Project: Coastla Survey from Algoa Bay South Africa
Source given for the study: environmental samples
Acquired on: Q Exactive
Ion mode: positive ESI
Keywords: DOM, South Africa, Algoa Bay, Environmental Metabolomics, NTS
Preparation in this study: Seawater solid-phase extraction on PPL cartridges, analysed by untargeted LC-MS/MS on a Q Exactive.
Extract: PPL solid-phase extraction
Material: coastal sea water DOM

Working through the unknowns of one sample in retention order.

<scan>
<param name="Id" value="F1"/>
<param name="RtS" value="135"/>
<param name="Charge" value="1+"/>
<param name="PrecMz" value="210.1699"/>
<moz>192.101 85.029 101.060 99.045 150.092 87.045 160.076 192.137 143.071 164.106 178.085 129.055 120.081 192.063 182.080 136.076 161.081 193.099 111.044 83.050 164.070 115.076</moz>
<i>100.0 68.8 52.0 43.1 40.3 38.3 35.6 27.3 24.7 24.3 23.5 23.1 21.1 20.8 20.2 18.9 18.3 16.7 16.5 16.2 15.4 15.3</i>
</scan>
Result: Ion formula C9H24NO4+; adduct and structure open. This scan alone may not settle the call.

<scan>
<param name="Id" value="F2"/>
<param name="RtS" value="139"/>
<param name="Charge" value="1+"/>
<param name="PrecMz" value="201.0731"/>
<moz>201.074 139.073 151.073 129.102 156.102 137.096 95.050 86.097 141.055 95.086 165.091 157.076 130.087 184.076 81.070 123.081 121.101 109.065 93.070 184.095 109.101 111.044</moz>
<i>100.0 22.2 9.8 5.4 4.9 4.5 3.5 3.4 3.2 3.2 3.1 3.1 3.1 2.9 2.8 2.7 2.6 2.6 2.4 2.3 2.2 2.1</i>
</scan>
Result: No formula scored well. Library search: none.

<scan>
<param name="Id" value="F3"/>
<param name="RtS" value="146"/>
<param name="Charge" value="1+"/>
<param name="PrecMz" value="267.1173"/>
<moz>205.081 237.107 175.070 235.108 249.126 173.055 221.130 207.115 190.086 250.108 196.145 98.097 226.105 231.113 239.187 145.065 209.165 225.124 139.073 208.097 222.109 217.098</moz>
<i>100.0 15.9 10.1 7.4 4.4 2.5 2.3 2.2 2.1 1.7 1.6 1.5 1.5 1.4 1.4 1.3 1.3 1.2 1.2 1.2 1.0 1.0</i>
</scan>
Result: Likely formula C8H16N6O3 ([M+Na]+, ion C8H16N6NaO3+).
Possible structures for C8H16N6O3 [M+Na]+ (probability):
COCN(COC)c1nc(N)nc(NCO)n1 47%
COCNc1nc(NCO)nc(NCOC)n1 10%
COCNc1nc(N)nc(N(CO)COC)n1 5%
something else 38%
Peak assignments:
205.081: C6H10N6NaO+
237.107: C7H14N6NaO2+

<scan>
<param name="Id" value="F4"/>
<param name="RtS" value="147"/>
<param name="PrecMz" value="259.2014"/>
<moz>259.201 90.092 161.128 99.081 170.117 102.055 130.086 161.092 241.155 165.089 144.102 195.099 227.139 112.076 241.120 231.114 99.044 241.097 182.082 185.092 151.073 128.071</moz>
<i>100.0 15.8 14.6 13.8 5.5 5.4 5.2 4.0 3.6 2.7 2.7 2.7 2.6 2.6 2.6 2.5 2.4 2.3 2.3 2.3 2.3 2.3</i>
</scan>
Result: Candidate ion formulas, none certain: C13H27N2O3+ (61% of fragment height). Top candidate: [M+H]+ of C13H26N2O3. Under C13H27N2O3+: fragment formulas: 170.117 C9H16NO2+, 161.128 C7H17N2O2+, 161.092 C6H13N2O3+, 144.102 C7H14NO2+, 130.086 C6H12NO2+, 128.071 C6H10NO2+, 112.076 C6H10NO+, 102.055 C4H8NO2+, 99.081 C6H11O+, 99.044 C5H7O2+, 90.092 C4H12NO+. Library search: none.

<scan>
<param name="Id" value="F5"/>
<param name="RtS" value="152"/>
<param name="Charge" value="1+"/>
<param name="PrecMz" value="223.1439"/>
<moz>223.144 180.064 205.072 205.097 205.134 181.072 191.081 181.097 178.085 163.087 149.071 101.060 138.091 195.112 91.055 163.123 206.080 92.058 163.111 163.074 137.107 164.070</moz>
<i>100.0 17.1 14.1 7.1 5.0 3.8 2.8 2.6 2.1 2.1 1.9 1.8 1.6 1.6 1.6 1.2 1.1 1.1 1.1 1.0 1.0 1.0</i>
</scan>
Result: Tentative composition C12H19N2O2+.

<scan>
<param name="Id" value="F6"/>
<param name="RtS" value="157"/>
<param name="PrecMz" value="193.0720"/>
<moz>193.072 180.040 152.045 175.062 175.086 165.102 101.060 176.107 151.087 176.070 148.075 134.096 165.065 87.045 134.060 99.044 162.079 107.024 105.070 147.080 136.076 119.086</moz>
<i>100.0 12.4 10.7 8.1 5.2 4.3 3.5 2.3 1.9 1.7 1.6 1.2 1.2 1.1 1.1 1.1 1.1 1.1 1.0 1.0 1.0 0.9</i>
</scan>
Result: Tentative composition C8H9N4O2+.

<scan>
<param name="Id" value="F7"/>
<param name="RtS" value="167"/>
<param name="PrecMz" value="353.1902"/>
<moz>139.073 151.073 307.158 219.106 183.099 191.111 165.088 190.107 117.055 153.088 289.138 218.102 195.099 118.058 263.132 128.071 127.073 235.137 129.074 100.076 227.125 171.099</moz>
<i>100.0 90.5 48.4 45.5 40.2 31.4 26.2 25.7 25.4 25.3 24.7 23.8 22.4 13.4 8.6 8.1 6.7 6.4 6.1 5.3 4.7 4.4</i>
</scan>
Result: By mass alone: 128.071 C6H10NO2+, 117.055 C5H9O3+, 100.076 C5H10NO+. No formula scored well. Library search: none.

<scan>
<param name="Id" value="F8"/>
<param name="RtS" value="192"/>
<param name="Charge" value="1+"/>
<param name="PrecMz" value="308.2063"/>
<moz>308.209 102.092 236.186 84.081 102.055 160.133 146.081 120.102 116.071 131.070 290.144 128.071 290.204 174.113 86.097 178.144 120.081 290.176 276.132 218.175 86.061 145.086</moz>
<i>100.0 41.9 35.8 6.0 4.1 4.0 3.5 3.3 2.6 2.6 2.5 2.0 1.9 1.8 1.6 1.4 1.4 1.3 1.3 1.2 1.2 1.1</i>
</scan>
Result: Tentative composition C14H30NO6+.
Peak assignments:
84.081: C5H10N+
102.055: C4H8NO2+
102.092: C5H12NO+
116.071: C5H10NO2+
120.102: C5H14NO2+
128.071: C6H10NO2+
131.070: C6H11O3+
146.081: C6H12NO3+
160.133: C8H18NO2+
174.113: C8H16NO3+
236.186: C11H26NO4+
308.209: precursor
